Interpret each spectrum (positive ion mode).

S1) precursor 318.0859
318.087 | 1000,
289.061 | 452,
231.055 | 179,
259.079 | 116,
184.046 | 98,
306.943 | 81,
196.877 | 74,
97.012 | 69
Ranked ion formulas (unconfirmed): C9H22NO7P2+ (score 0.18, explains 43%). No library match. Observed at 0.6 min.

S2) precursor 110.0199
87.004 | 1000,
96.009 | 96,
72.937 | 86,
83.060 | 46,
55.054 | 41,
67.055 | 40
Likely magnesium adduct ion: MgC2H4N3O+. This scan alone may not settle the call. Confidence 0.90. Observed at 1.0 min.

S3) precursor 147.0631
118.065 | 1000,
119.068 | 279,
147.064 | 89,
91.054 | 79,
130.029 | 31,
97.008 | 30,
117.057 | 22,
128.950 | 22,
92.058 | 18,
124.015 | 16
No confident formula. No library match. Observed at 0.9 min.

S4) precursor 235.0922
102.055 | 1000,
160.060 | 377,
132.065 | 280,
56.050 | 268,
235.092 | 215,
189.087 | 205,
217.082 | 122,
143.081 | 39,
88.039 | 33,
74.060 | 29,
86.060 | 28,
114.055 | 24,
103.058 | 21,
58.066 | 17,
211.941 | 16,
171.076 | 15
[M+H]+ of C8H14N2O6, probably Ethylenediaminetriacetic acid, O=C(O)CNCCN(CC(=O)O)CC(=O)O. Likely class: Carboxylic acids and derivatives. Confidence 0.71. Observed at 0.9 min.
Structure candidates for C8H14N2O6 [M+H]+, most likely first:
- 71% Ethylenediaminetriacetic acid, O=C(O)CNCCN(CC(=O)O)CC(=O)O
- 29% none of these
Annotated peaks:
- 56.050: C3H6N+
- 102.055: C4H8NO2+ from *CCNCC(=O)O
- 132.065: C5H10NO3+
- 160.060: C6H10NO4+ from *CCN(CC(=O)O)CC(=O)O
- 189.087: C7H13N2O4+
- 217.082: C8H13N2O5+
- 235.092: precursor

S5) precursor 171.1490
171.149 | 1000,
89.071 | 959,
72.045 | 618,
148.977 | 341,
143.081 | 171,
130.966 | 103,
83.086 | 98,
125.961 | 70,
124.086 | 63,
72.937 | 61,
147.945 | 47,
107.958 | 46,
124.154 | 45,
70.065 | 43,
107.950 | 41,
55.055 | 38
[M+H]+ of C9H18N2O; best candidate, uncertain: 3-Cyclohexyl-1,1-dimethylurea, CN(C)C(=O)NC1CCCCC1. Confidence 0.55. Observed at 0.7 min.
Structure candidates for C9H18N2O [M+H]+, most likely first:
- 55% 3-Cyclohexyl-1,1-dimethylurea, CN(C)C(=O)NC1CCCCC1
- 45% none of these
Annotated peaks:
- 70.065: C4H8N+
- 72.045: C3H6NO+
- 83.086: C6H11+
- 89.071: C3H9N2O+
- 171.149: precursor

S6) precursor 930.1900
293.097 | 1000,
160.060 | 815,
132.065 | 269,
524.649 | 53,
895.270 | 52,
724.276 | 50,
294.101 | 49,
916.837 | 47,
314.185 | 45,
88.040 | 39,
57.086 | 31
Low-mass fragments fit 160.060 C6H10NO4+, 132.065 C5H10NO3+. No confident formula. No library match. Observed at 0.5 min.

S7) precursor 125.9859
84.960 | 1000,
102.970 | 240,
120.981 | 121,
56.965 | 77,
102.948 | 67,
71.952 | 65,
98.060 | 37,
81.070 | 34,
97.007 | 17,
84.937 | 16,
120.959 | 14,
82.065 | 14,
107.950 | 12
Likely calcium adduct ion: CaC3H4NO2+. Confidence 0.65. Observed at 0.8 min.

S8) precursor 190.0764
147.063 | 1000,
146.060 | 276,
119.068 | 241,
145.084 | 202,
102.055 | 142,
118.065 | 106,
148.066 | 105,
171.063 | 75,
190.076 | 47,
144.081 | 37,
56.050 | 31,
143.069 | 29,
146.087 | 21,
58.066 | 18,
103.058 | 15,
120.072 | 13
Reads as siloxane background ion. Confidence 0.95. Observed at 0.9 min.

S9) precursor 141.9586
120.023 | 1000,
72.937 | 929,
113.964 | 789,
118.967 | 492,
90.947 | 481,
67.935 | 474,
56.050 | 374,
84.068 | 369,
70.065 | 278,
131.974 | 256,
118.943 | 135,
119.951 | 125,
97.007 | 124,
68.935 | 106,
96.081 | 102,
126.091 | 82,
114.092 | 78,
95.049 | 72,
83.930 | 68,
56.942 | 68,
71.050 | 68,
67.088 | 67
Reads as inorganic or metal-containing ion. Confidence 0.80. Observed at 0.7 min.

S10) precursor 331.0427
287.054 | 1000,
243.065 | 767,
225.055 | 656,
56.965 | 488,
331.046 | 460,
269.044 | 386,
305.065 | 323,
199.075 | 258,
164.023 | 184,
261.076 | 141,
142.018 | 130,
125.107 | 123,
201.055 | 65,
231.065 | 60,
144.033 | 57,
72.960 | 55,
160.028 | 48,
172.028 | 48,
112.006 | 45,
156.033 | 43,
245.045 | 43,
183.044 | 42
Low-mass fragments fit 125.107 C7H13N2+. Ranked ion formulas (unconfirmed): C17H12FO4S+ (score 0.09, explains 50%). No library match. Observed at 0.8 min.

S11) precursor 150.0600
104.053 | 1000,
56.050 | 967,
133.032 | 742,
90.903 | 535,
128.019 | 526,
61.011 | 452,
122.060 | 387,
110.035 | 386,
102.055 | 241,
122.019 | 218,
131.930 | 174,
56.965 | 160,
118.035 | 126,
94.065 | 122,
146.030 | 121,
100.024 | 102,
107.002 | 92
Losses from the precursor: CH4O to 118.035. Low-mass fragments fit 102.055 C4H8NO2+, 56.050 C3H6N+. No confident formula. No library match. Observed at 0.4 min.

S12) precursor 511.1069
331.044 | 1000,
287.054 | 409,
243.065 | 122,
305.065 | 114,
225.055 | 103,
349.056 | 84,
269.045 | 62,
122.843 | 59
Losses from the precursor: C6H12O6 to 331.044. Ranked ion formulas (unconfirmed): C22H23O14+ (score 0.88, explains 93%). Assuming C22H23O14+: fragment formulas: 349.056 C16H13O9+, 331.044 C16H11O8+, 305.065 C15H13O7+, 287.054 C15H11O6+, 269.045 C15H9O5+, 243.065 C14H11O4+, 225.055 C14H9O3+. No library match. Observed at 0.4 min.

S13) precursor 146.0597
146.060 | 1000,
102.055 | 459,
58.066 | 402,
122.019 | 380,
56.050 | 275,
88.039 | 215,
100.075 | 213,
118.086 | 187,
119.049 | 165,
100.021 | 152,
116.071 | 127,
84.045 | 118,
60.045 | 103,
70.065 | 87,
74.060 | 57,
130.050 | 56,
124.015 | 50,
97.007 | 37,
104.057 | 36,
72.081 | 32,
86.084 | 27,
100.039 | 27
Ion formula probably C9H8NO+. May be an in-source fragment. Observed at 0.5 min.

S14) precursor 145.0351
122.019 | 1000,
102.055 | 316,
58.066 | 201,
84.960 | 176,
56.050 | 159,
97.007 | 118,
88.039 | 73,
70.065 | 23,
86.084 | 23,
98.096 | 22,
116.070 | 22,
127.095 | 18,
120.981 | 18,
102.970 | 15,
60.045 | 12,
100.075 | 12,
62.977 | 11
Low-mass fragments fit 88.039 C3H6NO2+. No confident formula. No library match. Observed at 0.7 min.

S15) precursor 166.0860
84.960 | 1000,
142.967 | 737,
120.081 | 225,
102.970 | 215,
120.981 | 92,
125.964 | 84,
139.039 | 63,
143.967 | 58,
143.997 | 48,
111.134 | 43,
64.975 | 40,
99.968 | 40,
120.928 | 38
Composition C9H12NO2+; not identified further. Much of the strong signal is not assigned to this ion. Observed at 0.9 min.

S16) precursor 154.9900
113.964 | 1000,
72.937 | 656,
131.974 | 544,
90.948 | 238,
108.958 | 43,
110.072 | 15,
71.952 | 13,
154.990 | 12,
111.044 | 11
Reads as inorganic or metal-containing ion. Confidence 0.80. Observed at 0.6 min.

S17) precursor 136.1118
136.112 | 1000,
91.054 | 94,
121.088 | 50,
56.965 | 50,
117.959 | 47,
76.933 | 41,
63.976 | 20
Composition C9H14N+; not identified further. Observed at 0.8 min.

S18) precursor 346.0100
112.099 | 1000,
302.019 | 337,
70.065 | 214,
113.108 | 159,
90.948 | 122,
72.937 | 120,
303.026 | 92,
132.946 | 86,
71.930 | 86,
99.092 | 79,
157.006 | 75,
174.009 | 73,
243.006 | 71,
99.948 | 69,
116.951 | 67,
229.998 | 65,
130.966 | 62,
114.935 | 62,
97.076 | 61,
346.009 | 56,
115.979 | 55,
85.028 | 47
Likely iron adduct ion: FeC10H14N2O8+. Confidence 0.61. Observed at 0.6 min.

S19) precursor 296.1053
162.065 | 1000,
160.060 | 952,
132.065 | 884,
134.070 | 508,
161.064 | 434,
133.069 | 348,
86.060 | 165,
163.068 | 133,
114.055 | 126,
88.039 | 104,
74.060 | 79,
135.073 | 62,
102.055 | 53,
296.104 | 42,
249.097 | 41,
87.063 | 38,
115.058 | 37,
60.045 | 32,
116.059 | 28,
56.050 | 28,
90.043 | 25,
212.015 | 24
Low-mass fragments fit 132.065 C5H10NO3+, 114.055 C5H8NO2+, 102.055 C4H8NO2+, 88.039 C3H6NO2+, 86.060 C4H8NO+, 74.060 C3H8NO+. No confident formula. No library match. Observed at 0.5 min.

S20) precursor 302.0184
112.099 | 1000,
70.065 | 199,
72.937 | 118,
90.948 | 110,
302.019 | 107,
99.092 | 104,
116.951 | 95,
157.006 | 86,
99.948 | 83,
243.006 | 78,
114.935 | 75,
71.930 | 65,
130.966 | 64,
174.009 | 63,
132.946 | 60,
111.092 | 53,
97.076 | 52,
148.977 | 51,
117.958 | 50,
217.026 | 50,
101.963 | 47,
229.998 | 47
Low-mass fragments fit 99.092 C5H11N2+, 97.076 C5H9N2+, 70.065 C4H8N+. Commonly read as 70.065 (proline immonium), though other structures fit. No confident formula. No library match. Observed at 0.6 min.

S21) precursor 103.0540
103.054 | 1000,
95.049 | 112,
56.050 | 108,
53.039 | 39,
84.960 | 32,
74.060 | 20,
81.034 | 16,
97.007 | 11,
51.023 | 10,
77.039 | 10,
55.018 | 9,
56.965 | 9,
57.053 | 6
Composition C8H7+; not identified further. Observed at 0.5 min.

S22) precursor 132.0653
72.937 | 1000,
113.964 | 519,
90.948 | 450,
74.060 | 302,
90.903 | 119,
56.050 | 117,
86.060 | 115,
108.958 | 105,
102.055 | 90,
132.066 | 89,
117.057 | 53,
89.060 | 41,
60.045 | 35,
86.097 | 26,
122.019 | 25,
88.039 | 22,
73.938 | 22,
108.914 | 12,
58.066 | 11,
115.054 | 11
Composition C5H10NO3+; not identified further. This scan alone may not settle the call. Much of the strong signal is not assigned to this ion. Observed at 0.8 min.

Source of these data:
Sample origin: Homo sapiens
MS platform: Q Exactive
Preparation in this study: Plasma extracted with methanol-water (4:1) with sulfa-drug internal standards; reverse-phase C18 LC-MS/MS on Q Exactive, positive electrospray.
This injection: method: C18 positive mode Q Exactive; material: blood plasma; clinical group: sleep deprivation; time: Visit1; sampling clock time: 5:20; extract: methanol-water (4:1)
Dataset: ONR Primary - Human-Plasma
Keywords: GNPS, metabolomics, sleep, humans
